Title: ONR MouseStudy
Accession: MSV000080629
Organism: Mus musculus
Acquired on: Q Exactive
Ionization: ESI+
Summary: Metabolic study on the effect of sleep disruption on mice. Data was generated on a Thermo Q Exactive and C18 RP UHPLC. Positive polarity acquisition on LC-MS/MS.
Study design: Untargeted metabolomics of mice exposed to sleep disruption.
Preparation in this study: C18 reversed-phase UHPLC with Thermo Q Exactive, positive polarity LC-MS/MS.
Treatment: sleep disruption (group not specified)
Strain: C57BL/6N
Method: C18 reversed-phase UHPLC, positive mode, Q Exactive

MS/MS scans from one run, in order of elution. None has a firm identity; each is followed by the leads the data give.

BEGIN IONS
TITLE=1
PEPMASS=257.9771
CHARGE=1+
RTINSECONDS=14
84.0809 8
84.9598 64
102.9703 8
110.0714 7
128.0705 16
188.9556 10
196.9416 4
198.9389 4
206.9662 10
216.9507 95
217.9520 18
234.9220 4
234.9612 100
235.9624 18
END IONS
Likely inorganic or metal-containing ion.

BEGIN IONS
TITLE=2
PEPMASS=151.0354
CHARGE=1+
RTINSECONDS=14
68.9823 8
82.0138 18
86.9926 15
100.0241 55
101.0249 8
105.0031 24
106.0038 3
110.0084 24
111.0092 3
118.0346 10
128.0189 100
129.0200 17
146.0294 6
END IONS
Reads as magnesium adduct ion (MgC5H7N2O2+).

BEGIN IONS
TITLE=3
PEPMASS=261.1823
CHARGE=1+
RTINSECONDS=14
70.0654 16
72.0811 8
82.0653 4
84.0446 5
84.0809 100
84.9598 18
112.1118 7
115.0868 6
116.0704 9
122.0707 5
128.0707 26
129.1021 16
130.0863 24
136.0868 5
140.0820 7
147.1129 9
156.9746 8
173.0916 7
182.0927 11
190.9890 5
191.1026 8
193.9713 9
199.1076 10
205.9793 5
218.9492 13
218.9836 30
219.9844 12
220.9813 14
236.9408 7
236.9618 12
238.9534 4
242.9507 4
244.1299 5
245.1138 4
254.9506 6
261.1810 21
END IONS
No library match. No confident formula. Low-mass fragments fit 116.0704 C5H10NO2+, 84.0809 C5H10N+, 70.0654 C4H8N+. Commonly read as 84.0809 (lysine or pipecolate immonium), 70.0654 (proline immonium), though other structures fit.

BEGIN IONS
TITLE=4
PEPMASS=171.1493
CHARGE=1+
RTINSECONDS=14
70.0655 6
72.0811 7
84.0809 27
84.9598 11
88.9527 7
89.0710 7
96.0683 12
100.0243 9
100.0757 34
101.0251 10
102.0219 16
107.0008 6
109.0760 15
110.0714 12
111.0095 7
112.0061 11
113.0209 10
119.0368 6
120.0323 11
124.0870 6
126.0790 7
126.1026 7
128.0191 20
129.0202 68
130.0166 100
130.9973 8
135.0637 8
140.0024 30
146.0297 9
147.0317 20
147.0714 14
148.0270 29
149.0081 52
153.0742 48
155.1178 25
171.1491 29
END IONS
Best ion formula, uncertain: C9H19N2O+. This scan alone may not settle the call. Much of the strong signal is not assigned to this ion.

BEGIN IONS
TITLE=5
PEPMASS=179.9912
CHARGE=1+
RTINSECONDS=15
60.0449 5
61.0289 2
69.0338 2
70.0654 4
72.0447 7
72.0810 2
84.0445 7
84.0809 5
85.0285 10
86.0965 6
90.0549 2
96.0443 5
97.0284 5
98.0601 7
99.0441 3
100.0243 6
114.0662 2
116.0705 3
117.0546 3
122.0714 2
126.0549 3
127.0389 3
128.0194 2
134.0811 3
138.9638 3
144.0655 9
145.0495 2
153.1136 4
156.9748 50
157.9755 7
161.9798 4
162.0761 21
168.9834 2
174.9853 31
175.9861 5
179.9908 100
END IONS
Best ion formula, uncertain: C5H3NNaO5+. May be an in-source fragment. Much of the strong signal is not assigned to this ion.

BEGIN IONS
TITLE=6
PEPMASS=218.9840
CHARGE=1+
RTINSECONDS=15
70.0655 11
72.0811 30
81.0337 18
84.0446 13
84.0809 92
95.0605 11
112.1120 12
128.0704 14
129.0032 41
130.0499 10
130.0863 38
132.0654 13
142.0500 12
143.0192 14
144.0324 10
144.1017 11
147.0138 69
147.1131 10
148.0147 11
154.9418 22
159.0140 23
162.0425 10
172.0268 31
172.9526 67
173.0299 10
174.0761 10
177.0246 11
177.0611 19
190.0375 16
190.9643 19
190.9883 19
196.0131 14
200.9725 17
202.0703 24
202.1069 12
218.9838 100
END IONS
Best ion formula, uncertain: C7H4N2NaO3S+. This spectrum alone may not be enough to confirm it. Much of the strong signal is not assigned to this ion.

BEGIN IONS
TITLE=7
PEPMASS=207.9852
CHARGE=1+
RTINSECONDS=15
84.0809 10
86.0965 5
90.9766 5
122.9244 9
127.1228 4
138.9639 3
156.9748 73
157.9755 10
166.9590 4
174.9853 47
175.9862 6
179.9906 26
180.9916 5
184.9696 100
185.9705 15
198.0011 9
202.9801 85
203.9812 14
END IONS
Likely inorganic or metal-containing ion.

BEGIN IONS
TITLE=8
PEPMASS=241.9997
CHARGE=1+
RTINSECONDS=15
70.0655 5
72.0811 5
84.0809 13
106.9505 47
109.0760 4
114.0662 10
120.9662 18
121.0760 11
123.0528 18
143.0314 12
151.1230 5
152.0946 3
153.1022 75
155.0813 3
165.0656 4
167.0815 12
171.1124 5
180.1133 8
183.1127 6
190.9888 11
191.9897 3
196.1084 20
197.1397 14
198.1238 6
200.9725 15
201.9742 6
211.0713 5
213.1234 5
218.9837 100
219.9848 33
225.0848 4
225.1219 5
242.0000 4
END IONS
Likely inorganic or metal-containing ion. This scan alone may not settle the call.

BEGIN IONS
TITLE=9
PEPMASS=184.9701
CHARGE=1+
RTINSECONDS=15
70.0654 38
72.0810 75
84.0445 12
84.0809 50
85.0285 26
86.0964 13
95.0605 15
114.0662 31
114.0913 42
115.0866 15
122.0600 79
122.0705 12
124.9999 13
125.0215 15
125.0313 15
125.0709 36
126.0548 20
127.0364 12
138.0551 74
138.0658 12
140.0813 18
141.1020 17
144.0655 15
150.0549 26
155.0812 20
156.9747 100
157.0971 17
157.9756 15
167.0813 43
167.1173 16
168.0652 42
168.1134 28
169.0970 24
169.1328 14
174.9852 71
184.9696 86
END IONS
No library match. No confident formula. Mass differences fit CO to 156.9747.

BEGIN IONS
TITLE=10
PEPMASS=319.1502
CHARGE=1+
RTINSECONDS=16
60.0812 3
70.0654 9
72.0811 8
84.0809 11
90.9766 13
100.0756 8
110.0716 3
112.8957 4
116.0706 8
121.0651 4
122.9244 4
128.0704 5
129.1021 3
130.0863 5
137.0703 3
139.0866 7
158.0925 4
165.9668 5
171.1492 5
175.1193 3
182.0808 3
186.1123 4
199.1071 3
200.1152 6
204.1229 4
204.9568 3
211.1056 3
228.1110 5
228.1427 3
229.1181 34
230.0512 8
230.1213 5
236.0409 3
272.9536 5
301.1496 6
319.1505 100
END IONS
Best ion formula, uncertain: C13H23N2O7+. This scan alone may not settle the call.

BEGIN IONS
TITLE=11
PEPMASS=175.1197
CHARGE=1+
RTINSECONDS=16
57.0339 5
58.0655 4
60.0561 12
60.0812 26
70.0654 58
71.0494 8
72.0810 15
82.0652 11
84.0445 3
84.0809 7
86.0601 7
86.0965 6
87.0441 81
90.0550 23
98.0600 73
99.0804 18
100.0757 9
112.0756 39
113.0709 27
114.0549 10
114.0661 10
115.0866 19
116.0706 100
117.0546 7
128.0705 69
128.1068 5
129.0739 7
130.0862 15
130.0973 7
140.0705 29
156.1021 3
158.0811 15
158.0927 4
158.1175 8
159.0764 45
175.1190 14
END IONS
[M+H]+ of C6H14N4O2, probably Arginine, NC(N)=NCCCC(N)C(=O)O.
Candidates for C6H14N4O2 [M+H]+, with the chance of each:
77% Arginine, NC(N)=NCCCC(N)C(=O)O
23% none of these

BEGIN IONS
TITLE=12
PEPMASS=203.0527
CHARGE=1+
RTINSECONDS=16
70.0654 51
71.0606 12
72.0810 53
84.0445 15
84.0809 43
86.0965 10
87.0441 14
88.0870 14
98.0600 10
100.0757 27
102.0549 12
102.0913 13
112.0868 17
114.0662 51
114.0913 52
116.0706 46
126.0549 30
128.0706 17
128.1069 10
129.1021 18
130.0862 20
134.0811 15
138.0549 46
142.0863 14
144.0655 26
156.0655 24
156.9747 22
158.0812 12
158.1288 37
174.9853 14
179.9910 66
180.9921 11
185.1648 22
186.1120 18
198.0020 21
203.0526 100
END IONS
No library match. No confident formula. Low-mass fragments fit 87.0441 C4H7O2+, 84.0445 C4H6NO+, 71.0606 C3H7N2+. Commonly read as 84.0445 (glutamate or glutamine fragment), though other structures fit.

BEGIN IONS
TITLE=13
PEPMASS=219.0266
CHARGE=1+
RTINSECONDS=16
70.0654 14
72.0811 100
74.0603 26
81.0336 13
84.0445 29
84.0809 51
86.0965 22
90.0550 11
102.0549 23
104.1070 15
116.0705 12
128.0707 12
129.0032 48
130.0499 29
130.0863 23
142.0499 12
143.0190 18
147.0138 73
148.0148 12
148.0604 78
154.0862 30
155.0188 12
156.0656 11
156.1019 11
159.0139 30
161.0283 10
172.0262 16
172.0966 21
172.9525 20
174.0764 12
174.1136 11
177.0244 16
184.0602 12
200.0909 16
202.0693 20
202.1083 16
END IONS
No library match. No confident formula. Low-mass fragments fit 130.0499 C5H8NO3+, 84.0445 C4H6NO+, 74.0603 C3H8NO+. Commonly read as 84.0445 (glutamate or glutamine fragment), though other structures fit.

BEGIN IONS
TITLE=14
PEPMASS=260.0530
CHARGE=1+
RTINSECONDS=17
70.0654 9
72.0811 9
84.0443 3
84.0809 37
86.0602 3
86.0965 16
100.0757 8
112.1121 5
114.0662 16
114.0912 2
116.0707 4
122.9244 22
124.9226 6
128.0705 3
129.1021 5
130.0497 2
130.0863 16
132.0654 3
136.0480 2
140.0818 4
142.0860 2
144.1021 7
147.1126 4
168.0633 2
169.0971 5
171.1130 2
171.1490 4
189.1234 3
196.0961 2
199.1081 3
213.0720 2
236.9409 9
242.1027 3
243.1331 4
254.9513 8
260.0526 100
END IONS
Tentatively N-acetylglucosamine, CC(=O)NC1C(O)OC(CO)C(O)C1O or a related isomer (C8H15NO6, [M+K]+). Another ion of the same compound would help confirm this.

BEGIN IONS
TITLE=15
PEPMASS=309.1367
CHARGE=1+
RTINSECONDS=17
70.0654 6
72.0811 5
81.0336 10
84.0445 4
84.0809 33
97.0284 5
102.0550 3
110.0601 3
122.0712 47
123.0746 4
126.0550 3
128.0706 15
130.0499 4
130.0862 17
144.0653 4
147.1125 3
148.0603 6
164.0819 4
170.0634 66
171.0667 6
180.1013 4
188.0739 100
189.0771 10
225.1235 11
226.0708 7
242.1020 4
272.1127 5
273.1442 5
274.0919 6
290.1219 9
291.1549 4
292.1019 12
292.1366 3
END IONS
Tentatively Cc1ncc(C[n+]2c(CCO)sc(CCO)c2C)c(N)n1 (C14H21N4O2S, [M]+). This scan alone may not settle the call.
Candidates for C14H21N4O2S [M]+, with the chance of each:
64% Cc1ncc(C[n+]2c(CCO)sc(CCO)c2C)c(N)n1
36% none of these

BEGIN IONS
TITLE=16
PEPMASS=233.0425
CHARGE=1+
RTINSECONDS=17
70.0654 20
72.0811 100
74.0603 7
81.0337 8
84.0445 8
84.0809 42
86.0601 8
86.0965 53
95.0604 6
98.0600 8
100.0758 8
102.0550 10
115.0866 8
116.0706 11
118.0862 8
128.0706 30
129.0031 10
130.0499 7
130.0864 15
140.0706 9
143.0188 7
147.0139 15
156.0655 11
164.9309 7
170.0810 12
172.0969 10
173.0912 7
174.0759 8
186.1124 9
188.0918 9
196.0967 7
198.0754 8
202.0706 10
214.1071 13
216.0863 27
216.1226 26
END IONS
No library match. No confident formula. Low-mass fragments fit 84.0809 C5H10N+, 72.0811 C4H10N+, 70.0654 C4H8N+. Commonly read as 84.0809 (lysine or pipecolate immonium), 70.0654 (proline immonium), though other structures fit.
